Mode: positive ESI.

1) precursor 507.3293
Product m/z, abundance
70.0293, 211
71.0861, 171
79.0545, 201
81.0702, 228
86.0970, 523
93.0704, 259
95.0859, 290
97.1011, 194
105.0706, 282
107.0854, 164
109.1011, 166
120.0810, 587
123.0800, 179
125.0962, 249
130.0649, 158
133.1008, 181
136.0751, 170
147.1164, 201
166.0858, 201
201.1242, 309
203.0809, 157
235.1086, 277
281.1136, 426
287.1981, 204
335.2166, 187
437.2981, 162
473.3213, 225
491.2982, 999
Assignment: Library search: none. No formula scored well. Fragments with one fitting formula: 130.0649 C9H8N+, 125.0962 C8H13O+, 120.0810 C8H10N+, 109.1011 C8H13+, 107.0854 C8H11+, 105.0706 C8H9+, 97.1011 C7H13+, 95.0859 C7H11+, 93.0704 C7H9+, 86.0970 C5H12N+, 81.0702 C6H9+, 79.0545 C6H7+, 71.0861 C5H11+, 70.0293 C3H4NO+. RT = 11.0 min

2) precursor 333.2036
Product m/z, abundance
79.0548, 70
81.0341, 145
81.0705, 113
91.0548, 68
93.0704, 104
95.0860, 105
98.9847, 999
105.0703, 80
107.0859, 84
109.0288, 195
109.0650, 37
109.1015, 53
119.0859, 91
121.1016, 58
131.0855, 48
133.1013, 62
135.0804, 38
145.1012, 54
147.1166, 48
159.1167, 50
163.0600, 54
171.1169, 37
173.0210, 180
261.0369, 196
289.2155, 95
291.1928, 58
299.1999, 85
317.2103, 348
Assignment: Tentative composition C18H30NaO4+. Another ion of the same compound would help confirm this. (p = 0.84). RT = 10.9 min.
Peak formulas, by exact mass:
  m/z 291.1928 C16H28NaO3+ loss of C2H2O
  m/z 159.1167 C12H15+
  m/z 147.1166 C11H15+
  m/z 145.1012 C11H13+
  m/z 133.1013 C10H13+
  m/z 131.0855 C10H11+
  m/z 121.1016 C9H13+
  m/z 119.0859 C9H11+
  m/z 109.1015 C8H13+
  m/z 109.0288 C6H5O2+
  m/z 107.0859 C8H11+
  m/z 105.0703 C8H9+
  m/z 95.0860 C7H11+
  m/z 93.0704 C7H9+
  m/z 91.0548 C7H7+
  m/z 81.0705 C6H9+
  m/z 81.0341 C5H5O+
  m/z 79.0548 C6H7+

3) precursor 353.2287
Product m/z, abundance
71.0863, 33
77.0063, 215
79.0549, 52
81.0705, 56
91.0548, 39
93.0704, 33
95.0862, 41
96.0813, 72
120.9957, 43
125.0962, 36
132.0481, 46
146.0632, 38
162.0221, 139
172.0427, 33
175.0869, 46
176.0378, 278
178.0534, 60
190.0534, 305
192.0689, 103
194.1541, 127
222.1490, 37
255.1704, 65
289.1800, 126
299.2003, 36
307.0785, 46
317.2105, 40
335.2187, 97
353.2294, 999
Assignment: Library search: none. No formula scored well. Mass differences fit H2O to 335.2187. Fragments with one fitting formula: 125.0962 C8H13O+, 96.0813 C6H10N+, 95.0862 C7H11+, 93.0704 C7H9+, 91.0548 C7H7+, 81.0705 C6H9+, 79.0549 C6H7+. RT = 10.7 min

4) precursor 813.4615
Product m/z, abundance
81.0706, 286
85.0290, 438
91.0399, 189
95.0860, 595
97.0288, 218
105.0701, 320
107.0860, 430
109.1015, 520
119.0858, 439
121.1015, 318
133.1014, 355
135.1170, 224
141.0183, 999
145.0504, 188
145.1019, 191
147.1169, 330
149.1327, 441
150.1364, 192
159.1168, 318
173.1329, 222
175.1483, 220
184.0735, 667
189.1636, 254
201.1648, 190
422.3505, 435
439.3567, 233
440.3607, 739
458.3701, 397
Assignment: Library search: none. No formula scored well. Fragments with one fitting formula: 173.1329 C13H17+, 159.1168 C12H15+, 149.1327 C11H17+, 147.1169 C11H15+, 145.1019 C11H13+, 135.1170 C10H15+, 133.1014 C10H13+, 121.1015 C9H13+, 119.0858 C9H11+, 109.1015 C8H13+, 107.0860 C8H11+, 105.0701 C8H9+, 97.0288 C5H5O2+, 95.0860 C7H11+, 85.0290 C4H5O2+, 81.0706 C6H9+. RT = 10.8 min

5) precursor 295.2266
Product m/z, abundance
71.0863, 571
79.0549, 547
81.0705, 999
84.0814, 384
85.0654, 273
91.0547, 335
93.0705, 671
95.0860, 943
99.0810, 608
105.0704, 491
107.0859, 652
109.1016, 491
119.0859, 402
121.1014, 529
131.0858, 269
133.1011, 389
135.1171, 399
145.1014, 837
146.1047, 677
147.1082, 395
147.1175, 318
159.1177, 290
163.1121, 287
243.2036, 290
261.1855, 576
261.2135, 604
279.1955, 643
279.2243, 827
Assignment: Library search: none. No formula scored well. Fragments with one fitting formula: 163.1121 C11H15O+, 147.1175 C11H15+, 135.1171 C10H15+, 133.1011 C10H13+, 121.1014 C9H13+, 119.0859 C9H11+, 109.1016 C8H13+, 107.0859 C8H11+, 105.0704 C8H9+, 99.0810 C6H11O+, 95.0860 C7H11+, 93.0705 C7H9+, 91.0547 C7H7+, 85.0654 C5H9O+, 84.0814 C5H10N+, 81.0705 C6H9+, 79.0549 C6H7+. RT = 10.7 min

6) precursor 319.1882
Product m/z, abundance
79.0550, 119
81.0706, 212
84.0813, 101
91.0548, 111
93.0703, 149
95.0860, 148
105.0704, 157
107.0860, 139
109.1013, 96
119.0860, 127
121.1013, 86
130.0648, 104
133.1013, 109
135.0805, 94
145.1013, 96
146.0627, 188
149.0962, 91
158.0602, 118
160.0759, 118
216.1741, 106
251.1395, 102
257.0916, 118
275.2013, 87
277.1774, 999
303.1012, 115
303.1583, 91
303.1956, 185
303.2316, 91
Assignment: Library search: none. No formula scored well. Mass differences fit C2H2O to 277.1774. Fragments with one fitting formula: 149.0962 C10H13O+, 135.0805 C9H11O+, 133.1013 C10H13+, 130.0648 C9H8N+, 121.1013 C9H13+, 119.0860 C9H11+, 109.1013 C8H13+, 107.0860 C8H11+, 105.0704 C8H9+, 95.0860 C7H11+, 93.0703 C7H9+, 91.0548 C7H7+, 84.0813 C5H10N+, 81.0706 C6H9+, 79.0550 C6H7+. RT = 10.7 min

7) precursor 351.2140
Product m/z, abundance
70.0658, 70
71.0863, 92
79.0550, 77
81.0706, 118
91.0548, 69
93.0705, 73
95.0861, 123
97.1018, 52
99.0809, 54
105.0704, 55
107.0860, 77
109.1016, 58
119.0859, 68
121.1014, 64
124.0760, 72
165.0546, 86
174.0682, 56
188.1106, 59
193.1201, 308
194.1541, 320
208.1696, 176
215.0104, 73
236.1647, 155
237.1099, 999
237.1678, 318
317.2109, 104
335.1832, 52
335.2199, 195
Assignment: Likely formula C18H32O5 ([M+Na]+, ion C18H32NaO5+). This scan alone may not settle the call. (p = 0.76). RT = 11.0 min.
Peak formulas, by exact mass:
  m/z 335.1832 C17H28NaO5+ loss of CH4
  m/z 237.1099 C11H18NaO4+
  m/z 193.1201 C10H18NaO2+
  m/z 165.0546 C9H9O3+
  m/z 121.1014 C9H13+
  m/z 119.0859 C9H11+
  m/z 109.1016 C8H13+
  m/z 107.0860 C8H11+
  m/z 105.0704 C8H9+
  m/z 99.0809 C6H11O+
  m/z 97.1018 C7H13+
  m/z 95.0861 C7H11+
  m/z 93.0705 C7H9+
  m/z 91.0548 C7H7+
  m/z 81.0706 C6H9+
  m/z 79.0550 C6H7+
  m/z 71.0863 C5H11+

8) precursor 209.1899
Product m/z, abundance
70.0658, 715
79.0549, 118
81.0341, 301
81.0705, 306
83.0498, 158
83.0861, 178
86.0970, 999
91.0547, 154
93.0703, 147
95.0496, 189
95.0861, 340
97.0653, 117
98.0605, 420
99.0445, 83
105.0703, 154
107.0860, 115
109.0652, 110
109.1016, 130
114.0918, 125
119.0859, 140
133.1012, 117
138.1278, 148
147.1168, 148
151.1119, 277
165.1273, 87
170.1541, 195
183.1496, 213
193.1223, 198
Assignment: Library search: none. No formula scored well. Fragments with one fitting formula: 165.1273 C11H17O+, 151.1119 C10H15O+, 138.1278 C9H16N+, 109.1016 C8H13+, 109.0652 C7H9O+, 107.0860 C8H11+, 97.0653 C6H9O+, 95.0861 C7H11+, 95.0496 C6H7O+, 93.0703 C7H9+, 83.0861 C6H11+, 83.0498 C5H7O+, 81.0705 C6H9+, 81.0341 C5H5O+, 79.0549 C6H7+. RT = 10.8 min

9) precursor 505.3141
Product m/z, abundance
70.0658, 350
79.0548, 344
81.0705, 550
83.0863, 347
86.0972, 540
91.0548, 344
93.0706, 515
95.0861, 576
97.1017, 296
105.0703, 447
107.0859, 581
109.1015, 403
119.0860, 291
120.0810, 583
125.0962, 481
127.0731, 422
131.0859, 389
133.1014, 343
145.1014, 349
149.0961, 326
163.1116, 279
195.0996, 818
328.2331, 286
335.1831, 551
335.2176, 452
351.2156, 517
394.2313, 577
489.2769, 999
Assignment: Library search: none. No formula scored well. Fragments with one fitting formula: 149.0961 C10H13O+, 145.1014 C11H13+, 133.1014 C10H13+, 131.0859 C10H11+, 125.0962 C8H13O+, 120.0810 C8H10N+, 119.0860 C9H11+, 109.1015 C8H13+, 107.0859 C8H11+, 105.0703 C8H9+, 97.1017 C7H13+, 95.0861 C7H11+, 93.0706 C7H9+, 91.0548 C7H7+, 86.0972 C5H12N+, 81.0705 C6H9+, 79.0548 C6H7+, 70.0658 C4H8N+. RT = 10.8 min

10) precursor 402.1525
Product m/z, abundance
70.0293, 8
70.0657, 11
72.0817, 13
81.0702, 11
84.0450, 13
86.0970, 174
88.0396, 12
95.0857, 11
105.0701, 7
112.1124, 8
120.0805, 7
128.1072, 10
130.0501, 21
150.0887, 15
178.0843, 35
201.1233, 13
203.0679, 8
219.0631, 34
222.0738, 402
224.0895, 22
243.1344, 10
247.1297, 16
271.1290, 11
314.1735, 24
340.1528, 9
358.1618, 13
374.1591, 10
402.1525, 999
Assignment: Tentative composition C19H25NNaO7+. Another ion of the same compound would help confirm this. (p = 0.74). RT = 11.1 min.
Peak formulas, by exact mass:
  m/z 402.1525 C19H25NNaO7+ precursor
  m/z 314.1735 C17H25NNaO3+ loss of C2O4
  m/z 224.0895 C9H15NNaO4+
  m/z 222.0738 C9H13NNaO4+
  m/z 219.0631 C10H12NaO4+
  m/z 178.0843 C8H13NNaO2+
  m/z 130.0501 C5H8NO3+
  m/z 86.0970 C5H12N+

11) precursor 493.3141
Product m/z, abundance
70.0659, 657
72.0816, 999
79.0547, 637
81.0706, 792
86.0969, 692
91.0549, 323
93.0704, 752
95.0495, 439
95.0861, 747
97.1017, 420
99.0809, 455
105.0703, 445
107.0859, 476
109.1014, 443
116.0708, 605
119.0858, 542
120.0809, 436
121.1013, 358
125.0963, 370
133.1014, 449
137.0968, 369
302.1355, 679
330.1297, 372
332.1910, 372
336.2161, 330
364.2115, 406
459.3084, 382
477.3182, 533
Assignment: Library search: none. No formula scored well. Fragments with one fitting formula: 137.0968 C9H13O+, 133.1014 C10H13+, 125.0963 C8H13O+, 121.1013 C9H13+, 120.0809 C8H10N+, 119.0858 C9H11+, 116.0708 C5H10NO2+, 109.1014 C8H13+, 107.0859 C8H11+, 105.0703 C8H9+, 99.0809 C6H11O+, 97.1017 C7H13+, 95.0861 C7H11+, 95.0495 C6H7O+, 93.0704 C7H9+, 91.0549 C7H7+, 86.0969 C5H12N+, 81.0706 C6H9+, 79.0547 C6H7+. RT = 11.2 min

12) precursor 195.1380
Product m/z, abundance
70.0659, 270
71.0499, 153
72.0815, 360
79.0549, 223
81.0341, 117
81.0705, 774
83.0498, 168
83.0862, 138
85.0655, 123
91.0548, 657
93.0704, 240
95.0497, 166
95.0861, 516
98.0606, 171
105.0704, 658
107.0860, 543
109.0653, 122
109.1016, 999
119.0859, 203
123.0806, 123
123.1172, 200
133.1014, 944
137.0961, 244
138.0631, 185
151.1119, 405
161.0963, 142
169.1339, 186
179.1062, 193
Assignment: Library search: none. No formula scored well. Fragments with one fitting formula: 151.1119 C10H15O+, 137.0961 C9H13O+, 133.1014 C10H13+, 123.1172 C9H15+, 123.0806 C8H11O+, 119.0859 C9H11+, 109.1016 C8H13+, 109.0653 C7H9O+, 107.0860 C8H11+, 105.0704 C8H9+, 95.0861 C7H11+, 95.0497 C6H7O+, 93.0704 C7H9+, 91.0548 C7H7+, 85.0655 C5H9O+, 83.0862 C6H11+, 83.0498 C5H7O+, 81.0705 C6H9+, 81.0341 C5H5O+, 79.0549 C6H7+. RT = 11.0 min

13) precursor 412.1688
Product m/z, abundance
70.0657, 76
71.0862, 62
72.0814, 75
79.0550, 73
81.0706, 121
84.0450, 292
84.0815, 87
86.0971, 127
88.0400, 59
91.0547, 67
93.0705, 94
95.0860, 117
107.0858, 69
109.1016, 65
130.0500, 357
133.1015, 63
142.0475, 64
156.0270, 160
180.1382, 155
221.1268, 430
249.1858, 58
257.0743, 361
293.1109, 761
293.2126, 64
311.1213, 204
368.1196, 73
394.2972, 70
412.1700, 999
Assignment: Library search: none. No formula scored well. Fragments with one fitting formula: 133.1015 C10H13+, 130.0500 C5H8NO3+, 109.1016 C8H13+, 107.0858 C8H11+, 95.0860 C7H11+, 93.0705 C7H9+, 91.0547 C7H7+, 88.0400 C3H6NO2+, 86.0971 C5H12N+, 84.0450 C4H6NO+, 81.0706 C6H9+, 72.0814 C4H10N+, 71.0862 C5H11+, 70.0657 C4H8N+. RT = 10.8 min

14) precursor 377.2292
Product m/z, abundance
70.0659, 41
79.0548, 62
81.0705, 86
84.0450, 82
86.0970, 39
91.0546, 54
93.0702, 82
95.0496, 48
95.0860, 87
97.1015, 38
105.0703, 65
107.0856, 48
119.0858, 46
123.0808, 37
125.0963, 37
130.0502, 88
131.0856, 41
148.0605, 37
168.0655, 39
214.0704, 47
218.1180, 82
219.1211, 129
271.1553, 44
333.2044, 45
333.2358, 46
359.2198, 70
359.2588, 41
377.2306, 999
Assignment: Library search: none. No formula scored well. Mass differences fit H2O to 359.2198. Fragments with one fitting formula: 168.0655 C8H10NO3+, 131.0856 C10H11+, 130.0502 C5H8NO3+, 125.0963 C8H13O+, 123.0808 C8H11O+, 119.0858 C9H11+, 107.0856 C8H11+, 105.0703 C8H9+, 97.1015 C7H13+, 95.0860 C7H11+, 95.0496 C6H7O+, 93.0702 C7H9+, 91.0546 C7H7+, 86.0970 C5H12N+, 84.0450 C4H6NO+, 81.0705 C6H9+, 79.0548 C6H7+. RT = 10.9 min

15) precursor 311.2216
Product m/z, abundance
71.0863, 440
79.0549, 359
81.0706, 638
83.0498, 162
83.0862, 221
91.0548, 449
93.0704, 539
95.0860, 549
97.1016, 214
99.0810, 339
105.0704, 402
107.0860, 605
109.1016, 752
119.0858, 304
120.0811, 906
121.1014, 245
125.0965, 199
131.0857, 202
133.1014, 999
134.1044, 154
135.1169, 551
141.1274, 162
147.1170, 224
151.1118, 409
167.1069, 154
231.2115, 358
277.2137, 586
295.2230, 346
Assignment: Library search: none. No formula scored well. Fragments with one fitting formula: 151.1118 C10H15O+, 147.1170 C11H15+, 141.1274 C9H17O+, 135.1169 C10H15+, 133.1014 C10H13+, 125.0965 C8H13O+, 121.1014 C9H13+, 120.0811 C8H10N+, 119.0858 C9H11+, 109.1016 C8H13+, 107.0860 C8H11+, 105.0704 C8H9+, 99.0810 C6H11O+, 97.1016 C7H13+, 95.0860 C7H11+, 93.0704 C7H9+, 91.0548 C7H7+, 83.0862 C6H11+, 83.0498 C5H7O+, 81.0706 C6H9+, 79.0549 C6H7+, 71.0863 C5H11+. RT = 11.0 min

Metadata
Organism or sample type: Streptomyces pratensis
MS platform: Q Exactive
Extract: PBS
Medium: SY
Genotype: wild type
Study: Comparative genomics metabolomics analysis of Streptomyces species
